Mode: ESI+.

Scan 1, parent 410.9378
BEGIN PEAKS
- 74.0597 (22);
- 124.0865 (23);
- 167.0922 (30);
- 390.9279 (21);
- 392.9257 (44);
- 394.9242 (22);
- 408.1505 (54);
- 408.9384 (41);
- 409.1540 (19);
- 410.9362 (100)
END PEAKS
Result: Precursor loses H2O to 392.9257. Small ions: 124.0865 C6H10N3+, 74.0597 C3H8NO+. No formula scored well. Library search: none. Eluted at 124 s.

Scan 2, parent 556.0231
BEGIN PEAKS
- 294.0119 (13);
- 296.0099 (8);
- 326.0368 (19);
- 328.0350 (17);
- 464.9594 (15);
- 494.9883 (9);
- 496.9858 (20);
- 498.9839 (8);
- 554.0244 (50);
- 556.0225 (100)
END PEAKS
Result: Precursor loses C3H9NO2 to 464.9594. No formula scored well. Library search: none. Eluted at 133 s.

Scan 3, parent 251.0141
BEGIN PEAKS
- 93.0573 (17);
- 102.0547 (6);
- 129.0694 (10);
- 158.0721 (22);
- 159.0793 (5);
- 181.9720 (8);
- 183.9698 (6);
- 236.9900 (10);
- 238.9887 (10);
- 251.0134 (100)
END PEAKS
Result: No formula scored well. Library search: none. Eluted at 159 s.

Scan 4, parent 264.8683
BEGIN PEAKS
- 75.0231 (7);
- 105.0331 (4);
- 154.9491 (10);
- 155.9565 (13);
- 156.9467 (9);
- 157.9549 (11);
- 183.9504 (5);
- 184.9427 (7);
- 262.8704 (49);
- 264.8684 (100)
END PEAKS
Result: Reads as inorganic or metal-containing ion. Estimated probability 0.80. Eluted at 127 s.

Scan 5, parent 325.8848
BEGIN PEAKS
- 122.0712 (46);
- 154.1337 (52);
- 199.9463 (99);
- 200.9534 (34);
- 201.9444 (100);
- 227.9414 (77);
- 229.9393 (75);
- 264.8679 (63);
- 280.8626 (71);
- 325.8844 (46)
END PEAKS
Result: Reads as inorganic or metal-containing ion. Estimated probability 0.80. Eluted at 128 s.

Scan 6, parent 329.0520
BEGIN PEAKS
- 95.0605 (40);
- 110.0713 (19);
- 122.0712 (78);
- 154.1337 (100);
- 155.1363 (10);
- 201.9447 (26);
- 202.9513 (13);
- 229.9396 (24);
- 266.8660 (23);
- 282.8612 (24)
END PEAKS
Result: Small ions: 122.0712 C6H8N3+, 110.0713 C5H8N3+, 95.0605 C5H7N2+. No formula scored well. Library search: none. Eluted at 127 s.

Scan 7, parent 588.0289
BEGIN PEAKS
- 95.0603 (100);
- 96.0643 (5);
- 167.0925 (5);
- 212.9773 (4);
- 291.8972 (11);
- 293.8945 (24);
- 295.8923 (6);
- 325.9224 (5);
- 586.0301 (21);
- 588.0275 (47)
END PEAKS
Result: Small ions: 95.0603 C5H7N2+. No formula scored well. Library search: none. Eluted at 206 s.

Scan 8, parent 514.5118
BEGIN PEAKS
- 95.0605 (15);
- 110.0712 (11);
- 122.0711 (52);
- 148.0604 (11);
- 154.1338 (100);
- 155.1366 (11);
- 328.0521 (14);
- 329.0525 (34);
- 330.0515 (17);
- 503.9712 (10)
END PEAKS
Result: Small ions: 154.1338 C8H16N3+, 148.0604 C5H10NO4+, 122.0711 C6H8N3+, 110.0712 C5H8N3+, 95.0605 C5H7N2+. No formula scored well. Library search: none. Eluted at 151 s.

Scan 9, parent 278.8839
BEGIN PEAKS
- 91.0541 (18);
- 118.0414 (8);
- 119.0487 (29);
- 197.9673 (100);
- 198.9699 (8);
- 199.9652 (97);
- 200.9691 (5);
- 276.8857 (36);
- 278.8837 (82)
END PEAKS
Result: Reads as inorganic or metal-containing ion. Estimated probability 0.80. Eluted at 134 s.

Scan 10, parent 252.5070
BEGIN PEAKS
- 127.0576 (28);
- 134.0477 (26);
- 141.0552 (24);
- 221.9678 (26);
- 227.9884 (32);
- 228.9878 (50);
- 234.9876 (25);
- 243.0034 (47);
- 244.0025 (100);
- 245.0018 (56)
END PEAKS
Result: No formula scored well. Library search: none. Eluted at 204 s.

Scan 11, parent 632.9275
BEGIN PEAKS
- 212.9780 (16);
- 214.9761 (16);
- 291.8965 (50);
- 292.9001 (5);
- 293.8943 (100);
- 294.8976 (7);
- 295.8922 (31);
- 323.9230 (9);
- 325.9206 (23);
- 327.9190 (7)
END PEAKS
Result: Reads as inorganic or metal-containing ion. Estimated probability 0.80. Eluted at 214 s.

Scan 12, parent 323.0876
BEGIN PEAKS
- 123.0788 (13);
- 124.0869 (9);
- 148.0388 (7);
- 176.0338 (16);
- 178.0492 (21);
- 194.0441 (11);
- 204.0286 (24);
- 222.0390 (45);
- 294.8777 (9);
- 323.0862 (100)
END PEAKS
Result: Precursor loses C5H7NO3 to 194.0441. Tentative composition C14H15N2O7+. Estimated probability 0.53. Eluted at 123 s.

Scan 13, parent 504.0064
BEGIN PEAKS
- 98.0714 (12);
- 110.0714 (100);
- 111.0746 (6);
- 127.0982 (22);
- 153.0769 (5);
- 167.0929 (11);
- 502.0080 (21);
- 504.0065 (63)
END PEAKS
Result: Tentative composition C24H12BrN5NaO2+. Eluted at 245 s.

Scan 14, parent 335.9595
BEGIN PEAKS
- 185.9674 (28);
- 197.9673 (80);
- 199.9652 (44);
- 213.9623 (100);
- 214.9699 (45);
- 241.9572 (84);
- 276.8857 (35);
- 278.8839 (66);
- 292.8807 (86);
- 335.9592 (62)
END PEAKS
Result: Reads as inorganic or metal-containing ion. Estimated probability 0.80. Eluted at 158 s.

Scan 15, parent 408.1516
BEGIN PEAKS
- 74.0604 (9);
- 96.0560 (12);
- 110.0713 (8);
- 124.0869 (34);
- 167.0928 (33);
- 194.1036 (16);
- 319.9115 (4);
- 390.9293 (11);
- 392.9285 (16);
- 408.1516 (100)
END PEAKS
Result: Small ions: 124.0869 C6H10N3+, 110.0713 C5H8N3+, 74.0604 C3H8NO+. Tentative formulas, best first: C17H22N5O7+, score 0.19. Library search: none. Eluted at 127 s.

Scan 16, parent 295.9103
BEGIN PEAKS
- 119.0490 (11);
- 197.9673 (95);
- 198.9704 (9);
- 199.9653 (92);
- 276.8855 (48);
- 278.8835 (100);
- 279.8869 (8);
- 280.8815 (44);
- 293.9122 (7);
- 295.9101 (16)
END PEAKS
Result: Reads as inorganic or metal-containing ion. Estimated probability 0.80. Eluted at 133 s.

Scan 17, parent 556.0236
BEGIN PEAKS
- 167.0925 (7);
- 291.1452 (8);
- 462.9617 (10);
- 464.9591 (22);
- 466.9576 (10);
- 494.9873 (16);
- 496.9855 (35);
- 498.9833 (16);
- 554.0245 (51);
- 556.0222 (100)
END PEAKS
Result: Precursor loses C3H9NO2 to 464.9591. No formula scored well. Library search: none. Eluted at 238 s.

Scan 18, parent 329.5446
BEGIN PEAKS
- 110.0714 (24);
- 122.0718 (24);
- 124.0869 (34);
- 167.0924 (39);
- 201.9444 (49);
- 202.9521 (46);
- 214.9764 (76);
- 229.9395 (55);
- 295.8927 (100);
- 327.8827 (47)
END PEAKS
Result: Small ions: 124.0869 C6H10N3+, 110.0714 C5H8N3+. No formula scored well. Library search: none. Eluted at 245 s.

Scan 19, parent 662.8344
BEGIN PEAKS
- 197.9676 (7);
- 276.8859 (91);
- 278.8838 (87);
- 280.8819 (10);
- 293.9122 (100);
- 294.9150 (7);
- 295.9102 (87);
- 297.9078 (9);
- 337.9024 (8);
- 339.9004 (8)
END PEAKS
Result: Reads as inorganic or metal-containing ion. Estimated probability 0.80. Eluted at 140 s.

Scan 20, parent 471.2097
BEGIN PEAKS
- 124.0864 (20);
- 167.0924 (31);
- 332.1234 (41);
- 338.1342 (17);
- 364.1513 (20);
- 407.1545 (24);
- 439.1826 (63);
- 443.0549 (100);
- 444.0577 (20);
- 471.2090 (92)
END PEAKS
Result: Precursor loses CH4O to 439.1826. Small ions: 124.0864 C6H10N3+. No formula scored well. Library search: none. Eluted at 204 s.

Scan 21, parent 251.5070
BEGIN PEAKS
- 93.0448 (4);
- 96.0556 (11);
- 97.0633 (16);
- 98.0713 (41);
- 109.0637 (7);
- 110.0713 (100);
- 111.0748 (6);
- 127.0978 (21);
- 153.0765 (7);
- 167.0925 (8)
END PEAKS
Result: No formula scored well. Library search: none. Eluted at 243 s.

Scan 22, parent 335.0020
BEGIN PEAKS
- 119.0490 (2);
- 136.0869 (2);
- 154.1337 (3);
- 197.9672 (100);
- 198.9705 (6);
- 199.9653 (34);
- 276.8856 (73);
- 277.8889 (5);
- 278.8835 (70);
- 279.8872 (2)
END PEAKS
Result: Reads as inorganic or metal-containing ion. Estimated probability 0.80. Eluted at 174 s.

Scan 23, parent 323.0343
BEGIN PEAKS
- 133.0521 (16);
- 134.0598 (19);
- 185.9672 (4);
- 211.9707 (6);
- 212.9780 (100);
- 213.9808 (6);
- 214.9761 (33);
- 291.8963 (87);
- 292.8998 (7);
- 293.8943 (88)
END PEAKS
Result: Reads as inorganic or metal-containing ion. Estimated probability 0.80. Eluted at 234 s.

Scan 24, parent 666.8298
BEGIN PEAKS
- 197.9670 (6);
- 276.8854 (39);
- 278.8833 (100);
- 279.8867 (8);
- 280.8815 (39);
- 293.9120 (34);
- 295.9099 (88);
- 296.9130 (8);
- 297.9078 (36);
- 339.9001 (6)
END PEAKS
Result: Reads as inorganic or metal-containing ion. Estimated probability 0.80. Eluted at 135 s.

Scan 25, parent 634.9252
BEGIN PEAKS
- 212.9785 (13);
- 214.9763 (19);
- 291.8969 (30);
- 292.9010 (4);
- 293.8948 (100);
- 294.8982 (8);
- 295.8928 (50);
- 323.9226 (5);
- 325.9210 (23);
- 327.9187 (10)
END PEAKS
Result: Reads as inorganic or metal-containing ion. Estimated probability 0.80. Eluted at 219 s.

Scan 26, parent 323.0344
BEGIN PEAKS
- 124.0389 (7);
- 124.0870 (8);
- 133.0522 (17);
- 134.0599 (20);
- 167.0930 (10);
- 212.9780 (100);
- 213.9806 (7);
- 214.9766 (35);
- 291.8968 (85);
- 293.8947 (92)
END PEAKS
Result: Reads as inorganic or metal-containing ion. Estimated probability 0.80. Eluted at 203 s.

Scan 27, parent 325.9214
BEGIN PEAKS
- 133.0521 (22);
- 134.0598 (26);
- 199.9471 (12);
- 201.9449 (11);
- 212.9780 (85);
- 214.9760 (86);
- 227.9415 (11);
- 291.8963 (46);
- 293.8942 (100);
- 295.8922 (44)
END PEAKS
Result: Reads as inorganic or metal-containing ion. Estimated probability 0.80. Eluted at 241 s.

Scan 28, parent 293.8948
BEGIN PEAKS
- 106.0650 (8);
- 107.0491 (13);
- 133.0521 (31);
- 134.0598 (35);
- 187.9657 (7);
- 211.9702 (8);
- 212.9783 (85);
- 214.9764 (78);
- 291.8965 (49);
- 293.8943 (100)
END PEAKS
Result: Reads as inorganic or metal-containing ion. Estimated probability 0.80. Eluted at 205 s.

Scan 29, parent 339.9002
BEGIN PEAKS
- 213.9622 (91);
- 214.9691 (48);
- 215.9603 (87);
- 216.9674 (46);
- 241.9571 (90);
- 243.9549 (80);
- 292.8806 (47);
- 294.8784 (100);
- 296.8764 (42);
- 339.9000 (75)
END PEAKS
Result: Reads as inorganic or metal-containing ion. Estimated probability 0.80. Eluted at 132 s.

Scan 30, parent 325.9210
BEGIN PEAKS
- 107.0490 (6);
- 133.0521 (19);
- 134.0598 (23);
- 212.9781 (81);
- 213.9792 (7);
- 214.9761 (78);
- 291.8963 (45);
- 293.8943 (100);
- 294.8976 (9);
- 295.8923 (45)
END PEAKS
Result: Reads as inorganic or metal-containing ion. Estimated probability 0.80. Eluted at 207 s.

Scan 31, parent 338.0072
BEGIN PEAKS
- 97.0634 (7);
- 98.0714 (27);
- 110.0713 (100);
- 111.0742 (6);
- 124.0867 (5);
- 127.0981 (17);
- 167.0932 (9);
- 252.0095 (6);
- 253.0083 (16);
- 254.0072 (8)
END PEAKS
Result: Small ions: 110.0713 C5H8N3+, 98.0714 C4H8N3+. Tentative formulas, best first: C12H13BrN5S+, score 0.75. The first would be C12H12BrN5S as [M+H]+. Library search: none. Eluted at 246 s.

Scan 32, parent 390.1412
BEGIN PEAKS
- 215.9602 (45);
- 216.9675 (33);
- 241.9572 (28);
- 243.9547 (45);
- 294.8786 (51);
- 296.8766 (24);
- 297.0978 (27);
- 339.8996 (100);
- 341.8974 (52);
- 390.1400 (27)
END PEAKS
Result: No formula scored well. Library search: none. Eluted at 136 s.

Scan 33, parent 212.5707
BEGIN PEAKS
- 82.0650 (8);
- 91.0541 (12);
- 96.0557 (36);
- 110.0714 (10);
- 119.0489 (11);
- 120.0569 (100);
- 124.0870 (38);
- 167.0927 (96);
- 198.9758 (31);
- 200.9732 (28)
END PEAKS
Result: No formula scored well. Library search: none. Eluted at 127 s.

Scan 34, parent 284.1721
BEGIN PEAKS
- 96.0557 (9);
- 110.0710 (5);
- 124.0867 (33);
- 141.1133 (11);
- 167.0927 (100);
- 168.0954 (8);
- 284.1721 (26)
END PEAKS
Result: Small ions: 141.1133 C6H13N4+, 124.0867 C6H10N3+, 96.0557 C4H6N3+. Tentative formulas, best first: C12H22N5O3+, score 0.71. The first would be C12H21N5O3 as [M+H]+. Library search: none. Eluted at 140 s.

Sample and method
Organism: Suberea (sponge)
Preparation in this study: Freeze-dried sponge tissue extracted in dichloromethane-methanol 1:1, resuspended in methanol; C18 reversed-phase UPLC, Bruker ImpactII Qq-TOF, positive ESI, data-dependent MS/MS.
Setting: Solomon Islands
Method: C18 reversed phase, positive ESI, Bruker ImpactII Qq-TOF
Material: frozen sponge tissue
Extract: dichloromethane-methanol (1:1)
Dataset: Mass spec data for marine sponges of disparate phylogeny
Keywords: Marine sponge, Natural products
